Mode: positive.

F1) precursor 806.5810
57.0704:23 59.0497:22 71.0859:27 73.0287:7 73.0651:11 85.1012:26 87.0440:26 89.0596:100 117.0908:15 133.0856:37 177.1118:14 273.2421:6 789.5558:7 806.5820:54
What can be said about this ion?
[M+NH4]+ of C39H80O15; a weak lead is CCCCCCCCCCCOCCOCCOCCOCCOCCOCCOCCOCCOCCOCCOCCOCCOCCOCCO or something close to it. Likely class: Organooxygen compounds. Observed at 818 s. Collision energy 30.
Candidates for C39H80O15 [M+NH4]+, with the chance of each: CCCCCCCCCCCOCCOCCOCCOCCOCCOCCOCCOCCOCCOCCOCCOCCOCCOCCO: 0.38; something else: 0.62

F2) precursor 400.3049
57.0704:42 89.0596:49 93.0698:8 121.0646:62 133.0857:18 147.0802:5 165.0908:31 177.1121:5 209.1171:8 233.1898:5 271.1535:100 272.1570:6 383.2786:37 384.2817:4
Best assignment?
Neutral losses: NH3 to 383.2786. Main product ions: 271.1535 C14H23O5+, 121.0646 C8H9O+, 57.0704 C4H9+. Likely Triton X-45(n=4), CC(C)(C)CC(C)(C)c1ccc(OCCOCCOCCOCCO)cc1 (C22H38O5, [M+NH4]+). Likely class: Benzene and substituted derivatives. Observed at 819 s. Collision energy 30.
Candidates for C22H38O5 [M+NH4]+, with the chance of each: Triton X-45(n=4), CC(C)(C)CC(C)(C)c1ccc(OCCOCCOCCOCCO)cc1: 0.80; something else: 0.20

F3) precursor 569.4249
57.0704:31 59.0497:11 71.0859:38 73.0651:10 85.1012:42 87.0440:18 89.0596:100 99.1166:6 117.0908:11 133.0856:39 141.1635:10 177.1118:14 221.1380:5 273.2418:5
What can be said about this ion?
Peaks explained: 133.0856 C6H13O3+, 89.0596 C4H9O2+, 87.0440 C4H7O2+, 85.1012 C6H13+, 71.0859 C5H11+, 57.0704 C4H9+. [M+H]+ of C29H60O10; a weak lead is CCCCCCCCCCCOCCOCCOCCOCCOCCOCCOCCOCCOCCO or something close to it. Likely class: Organooxygen compounds. Observed at 826 s. Collision energy 30.
Candidates for C29H60O10 [M+H]+, with the chance of each: CCCCCCCCCCCOCCOCCOCCOCCOCCOCCOCCOCCOCCO: 0.52; something else: 0.48

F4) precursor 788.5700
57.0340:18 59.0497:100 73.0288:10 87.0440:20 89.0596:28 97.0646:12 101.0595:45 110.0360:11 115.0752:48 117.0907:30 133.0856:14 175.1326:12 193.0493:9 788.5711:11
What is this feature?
Fragments with one fitting formula: 115.0752 C6H11O2+, 101.0595 C5H9O2+, 59.0497 C3H7O+. Observed at 825 s. Collision energy 30.

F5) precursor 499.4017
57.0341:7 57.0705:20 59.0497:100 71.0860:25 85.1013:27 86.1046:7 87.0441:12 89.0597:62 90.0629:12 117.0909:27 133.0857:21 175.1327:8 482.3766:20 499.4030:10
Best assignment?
[M+NH4]+ of C25H52O8; a weak lead is CCCCCCCCCCCOCCOCCOCCOCCOCCOCCOCCO or something close to it. Likely class: Organooxygen compounds. What was isolated is the M+1 isotope of that ion. The spectrum may be mixed. Observed at 823 s. Collision energy 30.

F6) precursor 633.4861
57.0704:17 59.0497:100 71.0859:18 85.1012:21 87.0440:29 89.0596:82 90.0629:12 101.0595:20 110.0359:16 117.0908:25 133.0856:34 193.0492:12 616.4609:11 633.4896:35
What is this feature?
Neutral losses: NH3 to 616.4609. Fragments with one fitting formula: 133.0856 C6H13O3+, 89.0596 C4H9O2+, 59.0497 C3H7O+. Commonly read as 133.0856 (polyethylene glycol unit), 89.0596 (polyethylene glycol unit), though other structures fit. Observed at 825 s. Collision energy 30.

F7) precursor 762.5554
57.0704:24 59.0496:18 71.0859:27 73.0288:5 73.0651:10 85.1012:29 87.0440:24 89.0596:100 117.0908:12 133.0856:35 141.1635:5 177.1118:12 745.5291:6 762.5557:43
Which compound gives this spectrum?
Main product ions: 133.0856 C6H13O3+, 89.0596 C4H9O2+, 85.1012 C6H13+. Likely formula C37H76O14 ([M+NH4]+, ion C37H80NO14+). Likely class: Organooxygen compounds. Observed at 820 s. Collision energy 30.
Candidates for C37H76O14 [M+NH4]+, with the chance of each: CCCCCCCCCCCOCCOCCOCCOCCOCCOCCOCCOCCOCCOCCOCCOCCOCCO: 0.46; something else: 0.54

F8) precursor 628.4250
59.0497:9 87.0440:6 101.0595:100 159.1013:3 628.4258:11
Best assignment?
Ranked ion formulas (unconfirmed): C30H62NO12+ (95% of fragment height); C34H64NO5P2+ (95% of fragment height). The first would be C30H58O12 as [M+NH4]+. If C30H62NO12+: fragment formulas: 101.0595 C5H9O2+, 59.0497 C3H7O+. Observed at 820 s. Collision energy 30.

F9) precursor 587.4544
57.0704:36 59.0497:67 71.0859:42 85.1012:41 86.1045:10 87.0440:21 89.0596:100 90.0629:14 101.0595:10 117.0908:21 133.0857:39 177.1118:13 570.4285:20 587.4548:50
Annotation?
Neutral losses: NH3 to 570.4285. [M+NH4]+ of C29H60O10; a weak lead is CCCCCCCCCCCOCCOCCOCCOCCOCCOCCOCCOCCOCCO or something close to it. Likely class: Organooxygen compounds. What was isolated is the M+1 isotope of that ion. Observed at 821 s. Collision energy 30.

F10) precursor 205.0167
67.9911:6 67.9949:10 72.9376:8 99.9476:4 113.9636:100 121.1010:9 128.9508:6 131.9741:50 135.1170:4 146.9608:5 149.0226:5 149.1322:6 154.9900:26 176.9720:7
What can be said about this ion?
Likely inorganic or metal-containing ion. Observed at 823 s. Collision energy 30.

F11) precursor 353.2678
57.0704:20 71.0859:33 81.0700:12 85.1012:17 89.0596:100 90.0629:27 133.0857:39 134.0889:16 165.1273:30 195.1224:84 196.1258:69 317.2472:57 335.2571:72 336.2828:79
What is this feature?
Neutral losses: H2O to 335.2571, 2 H2O to 317.2472. Assigned ions: 335.2571 C21H35O3+, 317.2472 C21H33O2+. Likely formula C21H36O4 ([M+H]+, ion C21H37O4+). The spectrum may be mixed. Observed at 818 s. Collision energy 30.

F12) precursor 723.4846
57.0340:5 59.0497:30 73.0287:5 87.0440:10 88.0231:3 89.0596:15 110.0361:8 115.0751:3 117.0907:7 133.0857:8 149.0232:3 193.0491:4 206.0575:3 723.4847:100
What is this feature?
[M+Na]+ of C35H72O13; a weak lead is CCCCCCCCCCCOCCOCCOCCOCCOCCOCCOCCOCCOCCOCCOCCOCCO or something close to it. Likely class: Organooxygen compounds. This ion alone may not settle the call. Observed at 822 s. Collision energy 30.

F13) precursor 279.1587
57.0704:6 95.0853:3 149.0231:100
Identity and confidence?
Fragment formulas: 149.0231 C8H5O3+, 57.0704 C4H9+. [M+H]+ of C16H22O4; a weak lead is Dibutyl phthalate, CCCCOC(=O)c1ccccc1C(=O)OCCCC or something close to it. Likely class: Benzene and substituted derivatives. Observed at 826 s. Collision energy 30.
Candidates for C16H22O4 [M+H]+, with the chance of each: Dibutyl phthalate, CCCCOC(=O)c1ccccc1C(=O)OCCCC: 0.67; Diisobutyl phthalate, CC(C)COC(=O)c1ccccc1C(=O)OCC(C)C: 0.08; something else: 0.25

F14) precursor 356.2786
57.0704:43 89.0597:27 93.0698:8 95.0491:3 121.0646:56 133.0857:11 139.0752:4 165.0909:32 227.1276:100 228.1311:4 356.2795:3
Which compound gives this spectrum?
Fragments: 227.1276 C12H19O4+, 165.0909 C10H13O2+, 139.0752 C8H11O2+, 121.0646 C8H9O+, 93.0698 C7H9+, 57.0704 C4H9+. Likely CC(C)(C)CC(C)(C)c1ccc(OCCOCCOCCO)cc1 (C20H34O4, [M+NH4]+). Likely class: Benzene and substituted derivatives. Observed at 818 s. Collision energy 30.
Candidates for C20H34O4 [M+NH4]+, with the chance of each: CC(C)(C)CC(C)(C)c1ccc(OCCOCCOCCO)cc1: 0.73; something else: 0.27

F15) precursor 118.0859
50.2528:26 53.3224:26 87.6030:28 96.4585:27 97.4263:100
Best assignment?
Best ion formula, uncertain: C5H12NO2+. This scan alone may not settle the call. Much of the strong signal is not assigned to this ion. Observed at 824 s. Collision energy 30.

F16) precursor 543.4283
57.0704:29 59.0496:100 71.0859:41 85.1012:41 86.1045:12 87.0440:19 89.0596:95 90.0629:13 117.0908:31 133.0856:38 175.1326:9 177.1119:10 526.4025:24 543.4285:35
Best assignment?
Neutral losses: NH3 to 526.4025. [M+NH4]+ of C27H56O9; a weak lead is CCCCCCCCCCOCC(C)OCCOCCOCCOCCOCCOCCOCCO or something close to it. Likely class: Organooxygen compounds. What was isolated is the M+1 isotope of that ion. Observed at 822 s. Collision energy 30.

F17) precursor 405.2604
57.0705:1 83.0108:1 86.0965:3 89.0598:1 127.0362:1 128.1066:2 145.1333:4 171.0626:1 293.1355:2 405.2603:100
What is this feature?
Fragments with one fitting formula: 145.1333 C7H17N2O+, 128.1066 C7H14NO+, 86.0965 C5H12N+. Commonly read as 86.0965 (leucine or isoleucine immonium), though other structures fit. Observed at 820 s. Collision energy 30.

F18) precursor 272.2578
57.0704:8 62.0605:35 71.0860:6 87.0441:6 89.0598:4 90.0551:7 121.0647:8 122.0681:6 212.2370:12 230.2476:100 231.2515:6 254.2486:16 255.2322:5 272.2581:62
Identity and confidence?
Neutral losses: C2H2O to 230.2476, C2H4O2 to 212.2370. Fragment formulas: 254.2486 C16H32NO+, 230.2476 C14H32NO+, 212.2370 C14H30N+, 62.0605 C2H8NO+. Likely Myristoyl Ethanolamide, CCCCCCCCCCCCCC(=O)NCCO or a close isomer (C16H33NO2, [M+H]+). Likely class: Organonitrogen compounds. Observed at 819 s. Collision energy 30.
Candidates for C16H33NO2 [M+H]+, with the chance of each: Myristoyl Ethanolamide, CCCCCCCCCCCCCC(=O)NCCO: 0.47; something else: 0.53

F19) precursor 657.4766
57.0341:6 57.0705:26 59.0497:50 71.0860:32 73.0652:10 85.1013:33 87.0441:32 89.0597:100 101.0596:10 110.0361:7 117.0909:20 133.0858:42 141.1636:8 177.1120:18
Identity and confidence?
Main product ions: 133.0858 C6H13O3+, 89.0597 C4H9O2+, 59.0497 C3H7O+. [M+H]+ of C33H68O12; a weak lead is CCCCCCCCCCCOCCOCCOCCOCCOCCOCCOCCOCCOCCOCCOCCO or something close to it. Likely class: Organooxygen compounds. Observed at 823 s. Collision energy 30.

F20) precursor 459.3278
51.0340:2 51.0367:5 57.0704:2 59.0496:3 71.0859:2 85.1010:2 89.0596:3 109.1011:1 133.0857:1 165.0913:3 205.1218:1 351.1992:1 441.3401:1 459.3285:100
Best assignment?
Likely formula C23H48O7 ([M+Na]+, ion C23H48NaO7+). Likely class: Organooxygen compounds. This ion alone may not settle the call. Observed at 827 s. Collision energy 30.

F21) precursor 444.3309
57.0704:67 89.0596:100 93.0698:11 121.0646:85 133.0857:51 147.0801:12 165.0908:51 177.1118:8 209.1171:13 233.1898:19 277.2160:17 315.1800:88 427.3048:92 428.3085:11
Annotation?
Neutral losses: NH3 to 427.3048. Main product ions: 427.3048 C24H43O6+, 315.1800 C16H27O6+, 121.0646 C8H9O+, 57.0704 C4H9+. Likely CC(C)(C)CC(C)(C)c1ccc(OCCOCCOCCOCCOCCO)cc1 (C24H42O6, [M+NH4]+). Likely class: Benzene and substituted derivatives. Observed at 819 s. Collision energy 30.
Candidates for C24H42O6 [M+NH4]+, with the chance of each: CC(C)(C)CC(C)(C)c1ccc(OCCOCCOCCOCCOCCO)cc1: 0.77; something else: 0.23

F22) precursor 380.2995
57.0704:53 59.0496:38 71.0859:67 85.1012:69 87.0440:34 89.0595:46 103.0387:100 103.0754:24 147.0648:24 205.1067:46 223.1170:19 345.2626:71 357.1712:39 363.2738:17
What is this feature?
Neutral losses: NH3 to 363.2738, H2O + NH3 to 345.2626. Fragment formulas: 345.2626 C19H37O5+, 205.1067 C9H17O5+, 103.0387 C4H7O3+, 85.1012 C6H13+, 71.0859 C5H11+, 57.0704 C4H9+. Likely formula C19H38O6 ([M+NH4]+, ion C19H42NO6+). Likely class: Carboxylic acids and derivatives. Observed at 825 s. Collision energy 30.

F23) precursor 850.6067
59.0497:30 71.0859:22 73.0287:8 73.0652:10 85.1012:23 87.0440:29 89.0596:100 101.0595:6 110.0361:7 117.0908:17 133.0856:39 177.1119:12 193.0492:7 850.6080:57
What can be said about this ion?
Peaks explained: 133.0856 C6H13O3+, 89.0596 C4H9O2+, 87.0440 C4H7O2+, 85.1012 C6H13+, 71.0859 C5H11+, 59.0497 C3H7O+. [M+NH4]+ of C41H84O16; a weak lead is CCCCCCCCCCCOCCOCCOCCOCCOCCOCCOCCOCCOCCOCCOCCOCCOCCOCCOCCO or something close to it. Likely class: Organooxygen compounds. Observed at 817 s. Collision energy 30.
Candidates for C41H84O16 [M+NH4]+, with the chance of each: CCCCCCCCCCCOCCOCCOCCOCCOCCOCCOCCOCCOCCOCCOCCOCCOCCOCCOCCO: 0.40; something else: 0.60

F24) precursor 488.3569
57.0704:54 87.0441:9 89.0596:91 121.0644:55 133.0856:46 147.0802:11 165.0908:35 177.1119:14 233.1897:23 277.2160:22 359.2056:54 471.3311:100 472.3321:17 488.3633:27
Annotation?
Neutral losses: NH3 to 471.3311. Peaks explained: 471.3311 C26H47O7+, 359.2056 C18H31O7+, 233.1897 C16H25O+, 165.0908 C10H13O2+, 121.0644 C8H9O+, 57.0704 C4H9+. Likely CC(C)(C)CC(C)(C)c1ccc(OCCOCCOCCOCCOCCOCCO)cc1 (C26H46O7, [M+NH4]+). Likely class: Benzene and substituted derivatives. Observed at 819 s. Collision energy 30.
Candidates for C26H46O7 [M+NH4]+, with the chance of each: CC(C)(C)CC(C)(C)c1ccc(OCCOCCOCCOCCOCCOCCO)cc1: 0.78; something else: 0.22

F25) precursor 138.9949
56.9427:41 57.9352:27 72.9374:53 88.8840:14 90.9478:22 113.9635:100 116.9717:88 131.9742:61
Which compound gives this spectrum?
Likely inorganic or metal-containing ion. Observed at 824 s. Collision energy 30.

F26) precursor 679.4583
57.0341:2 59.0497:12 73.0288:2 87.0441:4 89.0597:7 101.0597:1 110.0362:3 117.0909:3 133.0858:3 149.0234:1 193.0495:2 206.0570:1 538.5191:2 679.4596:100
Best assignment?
Likely formula C33H68O12 ([M+Na]+, ion C33H68NaO12+). This ion alone may not settle the call. Observed at 823 s. Collision energy 30.

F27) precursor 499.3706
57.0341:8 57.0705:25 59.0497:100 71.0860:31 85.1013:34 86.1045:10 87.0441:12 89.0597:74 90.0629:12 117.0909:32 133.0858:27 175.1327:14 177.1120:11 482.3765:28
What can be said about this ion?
Fragments with one fitting formula: 89.0597 C4H9O2+, 85.1013 C6H13+, 59.0497 C3H7O+. Commonly read as 89.0597 (polyethylene glycol unit), though other structures fit. Ranked ion formulas (unconfirmed): C22H51N4O8+ (75% of fragment height). The spectrum may be mixed. Observed at 824 s. Collision energy 30.

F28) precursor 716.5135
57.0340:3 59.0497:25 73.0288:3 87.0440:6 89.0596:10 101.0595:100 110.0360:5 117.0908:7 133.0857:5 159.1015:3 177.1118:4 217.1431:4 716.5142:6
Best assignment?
Fragment formulas: 133.0857 C6H13O3+, 117.0908 C6H13O2+, 101.0595 C5H9O2+, 89.0596 C4H9O2+, 87.0440 C4H7O2+, 59.0497 C3H7O+. Best ion formula, uncertain: C35H74NO13+. Observed at 823 s. Collision energy 30.

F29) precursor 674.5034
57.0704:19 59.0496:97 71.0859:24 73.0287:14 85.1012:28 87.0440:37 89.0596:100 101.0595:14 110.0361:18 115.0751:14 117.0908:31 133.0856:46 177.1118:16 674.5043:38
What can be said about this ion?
Best ion formula, uncertain: C33H72NO12+. This ion alone may not settle the call. Observed at 820 s. Collision energy 30.

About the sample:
MS platform: Thermo Scientific Q Exactive Plus
MassIVE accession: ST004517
